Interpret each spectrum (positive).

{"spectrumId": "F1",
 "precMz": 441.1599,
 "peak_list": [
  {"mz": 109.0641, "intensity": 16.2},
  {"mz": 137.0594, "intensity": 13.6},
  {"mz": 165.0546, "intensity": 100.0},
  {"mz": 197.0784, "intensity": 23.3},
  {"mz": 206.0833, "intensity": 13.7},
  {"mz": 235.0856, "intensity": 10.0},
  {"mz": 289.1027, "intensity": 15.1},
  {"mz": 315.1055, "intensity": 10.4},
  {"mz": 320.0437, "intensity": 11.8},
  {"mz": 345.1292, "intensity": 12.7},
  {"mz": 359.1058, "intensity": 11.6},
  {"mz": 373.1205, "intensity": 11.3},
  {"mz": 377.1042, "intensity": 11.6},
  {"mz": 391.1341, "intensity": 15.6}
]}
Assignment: Ion formula probably C22H25N4O4S+. (p = 0.58). Eluted at 6.4 min.
Structure candidates for C22H24N4O4S [M+H]+, most likely first: COc1ccc(C(=O)NC(=Cc2cccs2)C(=O)NCCCn2ccnc2)cc1OC, p=0.39; something else, p=0.61
Peak formulas, by exact mass: m/z 373.1205 C19H21N2O4S+ loss of C3H4N2; m/z 359.1058 C18H19N2O4S+ loss of C4H6N2; m/z 345.1292 C21H19N3S+•; m/z 315.1055 C18H19O3S+ loss of C4H6N4O; m/z 165.0546 C9H9O3+; m/z 137.0594 C8H9O2+; m/z 109.0641 C7H9O+

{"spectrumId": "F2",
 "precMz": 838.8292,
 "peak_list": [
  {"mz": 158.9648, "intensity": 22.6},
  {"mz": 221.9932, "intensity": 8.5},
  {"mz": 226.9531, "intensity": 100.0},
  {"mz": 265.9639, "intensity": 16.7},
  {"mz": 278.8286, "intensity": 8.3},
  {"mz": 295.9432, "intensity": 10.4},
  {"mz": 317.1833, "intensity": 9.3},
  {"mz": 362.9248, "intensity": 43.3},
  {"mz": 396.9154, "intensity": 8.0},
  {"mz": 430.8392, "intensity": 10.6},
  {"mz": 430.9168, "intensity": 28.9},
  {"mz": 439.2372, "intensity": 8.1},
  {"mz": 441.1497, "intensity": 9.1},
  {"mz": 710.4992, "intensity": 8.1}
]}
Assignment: Probably not a sample metabolite as such: salt cluster ion, C9H8O17F12P2Na7+. This scan alone may not settle the call. (p = 0.62). Eluted at 13.2 min.

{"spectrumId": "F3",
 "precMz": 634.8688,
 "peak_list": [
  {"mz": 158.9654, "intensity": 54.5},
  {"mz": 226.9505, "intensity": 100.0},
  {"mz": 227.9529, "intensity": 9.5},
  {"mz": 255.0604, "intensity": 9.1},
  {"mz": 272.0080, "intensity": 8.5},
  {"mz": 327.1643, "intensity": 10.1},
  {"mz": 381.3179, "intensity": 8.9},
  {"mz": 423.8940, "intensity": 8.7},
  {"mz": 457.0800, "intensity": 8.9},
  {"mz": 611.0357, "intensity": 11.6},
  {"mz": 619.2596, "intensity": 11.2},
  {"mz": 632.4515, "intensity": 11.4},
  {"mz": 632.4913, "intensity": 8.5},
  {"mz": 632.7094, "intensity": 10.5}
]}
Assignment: Likely inorganic or metal-containing ion. This scan alone may not settle the call. (p = 0.78). Eluted at 13.3 min.

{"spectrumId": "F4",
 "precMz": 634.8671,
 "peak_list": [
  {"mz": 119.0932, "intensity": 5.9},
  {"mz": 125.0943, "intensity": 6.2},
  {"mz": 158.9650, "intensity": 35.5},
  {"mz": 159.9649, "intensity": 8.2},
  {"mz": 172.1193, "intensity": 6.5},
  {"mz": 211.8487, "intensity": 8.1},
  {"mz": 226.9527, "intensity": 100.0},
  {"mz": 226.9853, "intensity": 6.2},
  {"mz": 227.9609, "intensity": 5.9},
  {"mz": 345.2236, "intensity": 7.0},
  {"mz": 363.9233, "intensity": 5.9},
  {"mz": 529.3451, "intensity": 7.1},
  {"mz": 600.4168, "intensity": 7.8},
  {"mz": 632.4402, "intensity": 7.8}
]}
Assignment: Likely inorganic or metal-containing ion. This scan alone may not settle the call. (p = 0.78). Eluted at 13.3 min.

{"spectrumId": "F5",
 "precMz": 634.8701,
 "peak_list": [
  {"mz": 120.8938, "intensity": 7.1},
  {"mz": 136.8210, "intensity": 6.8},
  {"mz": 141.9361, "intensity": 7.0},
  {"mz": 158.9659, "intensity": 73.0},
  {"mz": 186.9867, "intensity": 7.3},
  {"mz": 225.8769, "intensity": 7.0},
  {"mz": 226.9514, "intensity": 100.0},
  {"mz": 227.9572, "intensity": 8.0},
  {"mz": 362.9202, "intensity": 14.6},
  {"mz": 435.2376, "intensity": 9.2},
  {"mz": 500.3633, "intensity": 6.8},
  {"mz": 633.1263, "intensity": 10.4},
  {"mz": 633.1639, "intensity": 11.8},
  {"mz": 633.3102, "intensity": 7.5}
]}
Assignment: Likely inorganic or metal-containing ion. (p = 0.80). Eluted at 13.4 min.

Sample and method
Sample origin: Psychotria acuminata
Acquired on: impact
Preparation in this study: Plant extracts analysed at 10x, 20x or 100x dilution by LC-MS/MS on a Bruker impact QTOF.
Dose: 100x dilution
Material: plant extract
Title: Psychotria Plant Extracts
